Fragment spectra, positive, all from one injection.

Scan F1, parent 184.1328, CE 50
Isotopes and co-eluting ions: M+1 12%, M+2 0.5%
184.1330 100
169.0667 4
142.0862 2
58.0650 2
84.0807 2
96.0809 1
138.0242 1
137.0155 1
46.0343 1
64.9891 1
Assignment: Ion formula C10H18NO2+; adduct and structure open. Observed at 6.1 min.

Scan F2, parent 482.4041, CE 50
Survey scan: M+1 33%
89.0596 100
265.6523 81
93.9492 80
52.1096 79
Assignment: Tentative composition C25H56NO7+. This scan alone may not settle the call. Much of the strong signal is not assigned to this ion. Observed at 6.1 min.

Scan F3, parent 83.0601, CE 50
42.0337 100 C2H4N+ (loss of C2H3N)
83.0603 32 precursor
42.9124 3
58.1496 3
42.6093 3
Assignment: Ion formula C4H7N2+; adduct and structure open. This scan alone may not settle the call. Observed at 6.1 min.

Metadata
Organism or sample type: Homo sapiens (uninfected)
Acquired on: Thermo Orbitrap Exploris 240
This injection: time: 8 h; health: uninfected; material: red blood cells; dose: 41 µM; chromatography: HILIC; Atlantis Premier BEH Z-HILIC (100 x 2.1mm, 1.7um)
Dataset: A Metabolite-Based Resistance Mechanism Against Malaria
